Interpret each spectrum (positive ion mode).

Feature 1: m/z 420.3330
>50%: 135.1168 [C10H15+], 195.1225 [C8H19O5+], 89.0602 | 15-50%: 95.0859 [C7H11+], 151.0965 [C6H15O4+], 107.0859 [C8H11+], 133.0859, 191.1792 [C14H23+], 121.1013 [C9H13+], 109.1015 [C8H13+], 83.0861 [C6H11+], 223.0960, 105.0338 [C7H5O+], 93.0704 [C7H9+], 81.0704 [C6H9+], 83.0497 [C5H7O+], 125.0962 [C8H13O+], 153.1275 [C10H17O+], 119.0871 | <15%: 149.1326 [C11H17+], 97.0653 [C6H9O+], 97.1015 [C7H13+], 91.0547 [C7H7+], 136.1202, 299.2215, 87.0446 [C4H7O2+], 201.1514 [C14H19N+•], 273.2062 [C15H29O4+], 135.0805 [C9H11O+], 111.0809 [C7H11O+], 109.0664, 324.3681, 127.1121 [C8H15O+], 123.1186, 209.1898 [C14H25O+], 149.0254
-> C22H46NO6+; most likely C22H42O6 as [M+NH4]+. No structure assigned. Confidence 0.87. RT = 4.9 min

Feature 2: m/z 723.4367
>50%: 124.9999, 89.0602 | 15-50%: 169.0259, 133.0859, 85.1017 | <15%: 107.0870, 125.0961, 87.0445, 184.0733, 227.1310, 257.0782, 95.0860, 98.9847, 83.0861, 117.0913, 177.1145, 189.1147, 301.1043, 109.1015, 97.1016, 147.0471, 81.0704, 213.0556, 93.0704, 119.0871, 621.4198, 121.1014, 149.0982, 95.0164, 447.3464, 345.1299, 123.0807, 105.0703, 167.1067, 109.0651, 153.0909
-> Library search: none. No confident formula. Low-mass fragments fit 125.0961 C8H13O+, 121.1014 C9H13+, 117.0913 C6H13O2+, 109.1015 C8H13+, 97.1016 C7H13+, 95.0860 C7H11+, 93.0704 C7H9+, 89.0602 C4H9O2+, 87.0445 C4H7O2+, 85.1017 C6H13+, 83.0861 C6H11+, 81.0704 C6H9+. RT = 4.9 min

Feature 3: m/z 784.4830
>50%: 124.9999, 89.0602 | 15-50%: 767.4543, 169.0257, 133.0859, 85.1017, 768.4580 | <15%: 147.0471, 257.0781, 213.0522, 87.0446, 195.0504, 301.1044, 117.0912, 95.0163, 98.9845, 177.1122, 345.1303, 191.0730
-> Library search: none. No confident formula. Low-mass fragments fit 117.0912 C6H13O2+, 89.0602 C4H9O2+, 87.0446 C4H7O2+, 85.1017 C6H13+. RT = 5.0 min

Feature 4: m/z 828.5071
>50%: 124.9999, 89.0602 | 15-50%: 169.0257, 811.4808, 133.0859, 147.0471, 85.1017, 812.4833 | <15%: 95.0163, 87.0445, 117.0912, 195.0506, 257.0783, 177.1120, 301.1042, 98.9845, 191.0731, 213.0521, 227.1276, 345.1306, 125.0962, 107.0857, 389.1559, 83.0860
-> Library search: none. No confident formula. Neutral losses: NH3 to 811.4808. Low-mass fragments fit 125.0962 C8H13O+, 117.0912 C6H13O2+, 89.0602 C4H9O2+, 87.0445 C4H7O2+, 85.1017 C6H13+. RT = 5.0 min

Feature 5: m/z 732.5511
>50%: 117.0912 [C6H13O2+], 89.0602 [C4H9O2+], 133.0860 | 15-50%: 175.1328 [C9H19O3+], 177.0545 [C10H9O3+], 87.0446 [C4H7O2+], 227.1274 [C12H19O4+], 177.1121 [C8H17O4+], 115.0756 [C6H11O2+] | <15%: 233.1744 [C12H25O4+], 125.0962 [C8H13O+], 189.1118 [C9H17O4+], 97.1016 [C7H13+], 447.3467, 83.0861 [C6H11+], 95.0860 [C7H11+], 118.0945, 99.0809 [C6H11O+], 81.0704 [C6H9+], 107.0858 [C8H11+], 85.1017 [C6H13+], 109.1014 [C8H13+], 145.0282 [C9H5O2+], 175.0982, 93.0703 [C7H9+], 199.1691 [C12H23O2+], 97.0652 [C6H9O+], 101.0964 [C6H13O+], 79.0548 [C6H7+], 123.0806 [C8H11O+], 213.1117 [C11H17O4+], 179.0704 [C10H11O3+], 131.0704 [C6H11O3+], 176.1363
-> [M+NH4]+ of C36H74O13; best candidate, uncertain: PPG (12), CC(O)COC(C)COC(C)COC(C)COC(C)COC(C)COC(C)COC(C)COC(C)COC(C)COC(C)COC(C)CO. Likely class: Organooxygen compounds. Confidence 0.67. RT = 5.0 min.
Possible structures for C36H74O13 [M+NH4]+ (probability): PPG (12), CC(O)COC(C)COC(C)COC(C)COC(C)COC(C)COC(C)COC(C)COC(C)COC(C)COC(C)COC(C)CO 0.67 | OCCCOCCCOCCCOCCCOCCCOCCCOCCCOCCCOCCCOCCCOCCCOCCCO 0.05 | something else 0.28

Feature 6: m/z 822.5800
>50%: 89.0602 [C4H9O2+], 133.0860 | 15-50%: 177.1121 [C8H17O4+], 87.0446 [C4H7O2+], 85.1017 [C6H13+] | <15%: 117.0912 [C6H13O2+], 215.2003 [C13H27O2+], 131.0704 [C6H11O3+], 90.0634
-> [M+NH4]+ of C39H80O16; a weak lead is CCCCCCCCCOCCOCCOCCOCCOCCOCCOCCOCCOCCOCCOCCOCCOCCOCCOCCO or something close to it. Likely class: Organooxygen compounds. Confidence 0.50. RT = 5.0 min.
Possible structures for C39H80O16 [M+NH4]+ (probability): CCCCCCCCCOCCOCCOCCOCCOCCOCCOCCOCCOCCOCCOCCOCCOCCOCCOCCO 0.34 | CCCCCCC(C)COCCOCCOCCOCCOCCOCCOCCOCCOCCOCCOCCOCCOCCOCCOCCO (in silico) 0.03 | something else 0.63

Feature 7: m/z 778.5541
>50%: 89.0602 [C4H9O2+], 133.0860 | 15-50%: 177.1120 [C8H17O4+], 85.1017 [C6H13+] | <15%: 87.0446 [C4H7O2+], 117.0912 [C6H13O2+], 215.2004 [C13H27O2+], 131.0704 [C6H11O3+], 171.1742 [C11H23O+], 90.0635, 259.2265 [C15H31O3+], 227.1274 [C12H19O4+]
-> [M+NH4]+ of C37H76O15; a weak lead is CCCCCCCCCOCCOCCOCCOCCOCCOCCOCCOCCOCCOCCOCCOCCOCCOCCO or something close to it. Confidence 0.51. RT = 5.0 min.
Possible structures for C37H76O15 [M+NH4]+ (probability): CCCCCCCCCOCCOCCOCCOCCOCCOCCOCCOCCOCCOCCOCCOCCOCCOCCO 0.38 | something else 0.62

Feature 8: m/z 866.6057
>50%: 89.0602 [C4H9O2+], 133.0860 | 15-50%: 87.0446 [C4H7O2+], 85.1017 [C6H13+], 177.1122 [C8H17O4+] | <15%: 117.0912 [C6H13O2+], 215.2005 [C13H27O2+], 184.0733, 131.0703 [C6H11O3+], 171.1741 [C11H23O+], 447.3462 [C28H47O4+]
-> [M+NH4]+ of C41H84O17; a weak lead is CCCCCCCCCOCCOCCOCCOCCOCCOCCOCCOCCOCCOCCOCCOCCOCCOCCOCCOCCO or something close to it. Confidence 0.51. RT = 5.0 min.
Possible structures for C41H84O17 [M+NH4]+ (probability): CCCCCCCCCOCCOCCOCCOCCOCCOCCOCCOCCOCCOCCOCCOCCOCCOCCOCCOCCO 0.41 | something else 0.59

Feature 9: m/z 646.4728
>50%: 89.0602 [C4H9O2+], 133.0860 | 15-50%: 177.1120 [C8H17O4+], 85.1017 [C6H13+] | <15%: 87.0446 [C4H7O2+], 117.0913 [C6H13O2+], 215.2004 [C13H27O2+], 149.0597 [C9H9O2+], 90.0635, 259.2265 [C15H31O3+]
-> [M+NH4]+ of C31H64O12; a weak lead is CCCCCCCCCOCCOCCOCCOCCOCCOCCOCCOCCOCCOCCOCCO or something close to it. Confidence 0.51. RT = 5.0 min.
Possible structures for C31H64O12 [M+NH4]+ (probability): CCCCCCCCCOCCOCCOCCOCCOCCOCCOCCOCCOCCOCCOCCO 0.36 | something else 0.64

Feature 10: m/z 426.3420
>50%: 89.0602 [C4H9O2+], 133.0860 | 15-50%: 409.3157 [C21H45O7+ (NH3 lost)], 85.1017 [C6H13+], 177.1120 [C8H17O4+] | <15%: 283.1749 [C12H27O7+], 215.2004 [C13H27O2+], 410.3192, 90.0635, 171.1742 [C11H23O+]
-> [M+NH4]+ of C21H44O7; best candidate, uncertain: CCCCCCCCCOCCOCCOCCOCCOCCOCCO. Likely class: Organooxygen compounds. Confidence 0.66. RT = 5.1 min.
Possible structures for C21H44O7 [M+NH4]+ (probability): CCCCCCCCCOCCOCCOCCOCCOCCOCCO 0.66 | something else 0.34

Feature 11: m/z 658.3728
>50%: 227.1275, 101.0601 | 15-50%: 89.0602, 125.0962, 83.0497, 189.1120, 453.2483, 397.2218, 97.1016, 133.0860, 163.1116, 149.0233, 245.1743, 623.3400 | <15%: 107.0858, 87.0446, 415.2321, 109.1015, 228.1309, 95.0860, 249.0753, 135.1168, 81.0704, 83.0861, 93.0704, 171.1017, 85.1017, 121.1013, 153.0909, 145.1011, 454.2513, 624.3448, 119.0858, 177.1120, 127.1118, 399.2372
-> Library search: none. No confident formula. Low-mass fragments fit 145.1011 C11H13+, 135.1168 C10H15+, 127.1118 C8H15O+, 125.0962 C8H13O+, 121.1013 C9H13+, 119.0858 C9H11+, 109.1015 C8H13+, 107.0858 C8H11+, 101.0601 C5H9O2+, 97.1016 C7H13+, 95.0860 C7H11+, 93.0704 C7H9+, 89.0602 C4H9O2+, 87.0446 C4H7O2+, 85.1017 C6H13+, 83.0861 C6H11+, 83.0497 C5H7O+, 81.0704 C6H9+. RT = 5.1 min

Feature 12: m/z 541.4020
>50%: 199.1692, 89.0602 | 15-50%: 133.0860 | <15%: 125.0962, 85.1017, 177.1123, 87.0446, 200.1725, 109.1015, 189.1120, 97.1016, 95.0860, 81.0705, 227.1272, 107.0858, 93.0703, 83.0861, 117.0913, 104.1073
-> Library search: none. No confident formula. Low-mass fragments fit 125.0962 C8H13O+, 109.1015 C8H13+, 107.0858 C8H11+, 97.1016 C7H13+, 95.0860 C7H11+, 89.0602 C4H9O2+, 87.0446 C4H7O2+, 85.1017 C6H13+, 81.0705 C6H9+. RT = 5.1 min

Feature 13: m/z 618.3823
>50%: 227.1275 [C12H19O4+], 125.0962 [C8H13O+], 189.1119 [C9H17O4+] | 15-50%: 89.0602 [C4H9O2+], 415.2318 [C21H35O8+], 97.1015 [C7H13+], 397.2213 [C21H33O7+], 413.2538 [C22H37O7+], 133.0858, 583.3472 [C31H51O10+ (H2O + NH3 lost)], 107.0858 [C8H11+], 123.1169 [C9H15+] | <15%: 83.0861 [C6H11+], 585.3252, 171.1015 [C9H15O3+], 81.0704 [C6H9+], 109.1014 [C8H13+], 245.1378 [C12H21O5+], 87.0445 [C4H7O2+], 153.0908 [C9H13O2+], 95.0859 [C7H11+], 228.1309, 93.0703 [C7H9+], 584.3511, 187.1328 [C10H19O3+], 133.1012, 177.1123 [C8H17O4+], 135.0804 [C9H11O+], 414.2571, 85.1017 [C6H13+], 111.0806 [C7H11O+], 213.1117 [C11H17O4+], 79.0548 [C6H7+], 398.2253, 121.1012 [C9H13+], 143.1066 [C8H15O2+]
-> Best ion formula, uncertain: C31H56NO11+. RT = 5.1 min

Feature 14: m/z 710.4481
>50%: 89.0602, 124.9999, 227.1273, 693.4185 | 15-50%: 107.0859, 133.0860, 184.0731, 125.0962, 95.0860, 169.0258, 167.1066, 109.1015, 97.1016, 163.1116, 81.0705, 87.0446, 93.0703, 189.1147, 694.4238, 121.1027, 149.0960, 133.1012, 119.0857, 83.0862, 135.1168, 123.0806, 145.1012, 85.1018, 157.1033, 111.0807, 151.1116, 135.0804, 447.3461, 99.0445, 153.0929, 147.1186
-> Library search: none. No confident formula. Low-mass fragments fit 145.1012 C11H13+, 135.1168 C10H15+, 125.0962 C8H13O+, 123.0806 C8H11O+, 119.0857 C9H11+, 111.0807 C7H11O+, 109.1015 C8H13+, 107.0859 C8H11+, 99.0445 C5H7O2+, 97.1016 C7H13+, 95.0860 C7H11+, 93.0703 C7H9+, 89.0602 C4H9O2+, 87.0446 C4H7O2+, 85.1018 C6H13+, 83.0862 C6H11+, 81.0705 C6H9+. RT = 5.1 min

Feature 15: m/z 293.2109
>50%: 293.2108 [C18H29O3+ precursor] | 15-50%: 165.0181, 151.1116 [C10H15O+] | <15%: 89.0602, 95.0496 [C6H7O+], 277.2159, 151.0965, 81.0704 [C6H9+], 95.0859 [C7H11+], 99.0808 [C6H11O+], 275.2003 [C18H27O2+ (H2O lost)], 107.0858 [C8H11+], 93.0703 [C7H9+], 149.0961 [C10H13O+], 109.1014 [C8H13+], 165.1273 [C11H17O+], 121.1014 [C9H13+], 105.0702 [C8H9+], 133.1011, 177.1272 [C12H17O+], 109.0651 [C7H9O+], 119.0856 [C9H11+], 163.1116 [C11H15O+], 85.1017 [C6H13+], 79.0548 [C6H7+], 133.0861, 123.0807 [C8H11O+], 152.1148, 125.0960 [C8H13O+], 83.0860 [C6H11+], 137.0958 [C9H13O+], 147.1167 [C11H15+], 159.1167 [C12H15+], 135.1167 [C10H15+], 149.1324 [C11H17+], 179.1429 [C12H19O+]
-> Best ion formula, uncertain: C18H29O3+. Confidence 0.82. RT = 5.1 min

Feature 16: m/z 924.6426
>50%: 89.0602 [C4H9O2+], 133.0860 | 15-50%: 85.1017 [C6H13+], 87.0446 [C4H7O2+], 177.1121 [C8H17O4+] | <15%: 117.0912 [C6H13O2+], 131.0703 [C6H11O3+], 90.0634
-> [M+NH4]+ of C44H90O18; a weak lead is CCCCCCCCCCOCCOCCOCCOCCOCCOCCOCCOCCOCCOCCOCCOCCOCCOCCOCCOCCOCCO or something close to it. Confidence 0.52. RT = 5.2 min.
Possible structures for C44H90O18 [M+NH4]+ (probability): CCCCCCCCCCOCCOCCOCCOCCOCCOCCOCCOCCOCCOCCOCCOCCOCCOCCOCCOCCOCCO 0.41 | something else 0.59

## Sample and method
Source given for the study: environmental samples
Instrument: Q-Exactive
Preparation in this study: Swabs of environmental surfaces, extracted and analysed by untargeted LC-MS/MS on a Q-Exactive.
Material: environmental swab
Setting: human habitat
Data set: MS Human Habitat Group 2
Keywords: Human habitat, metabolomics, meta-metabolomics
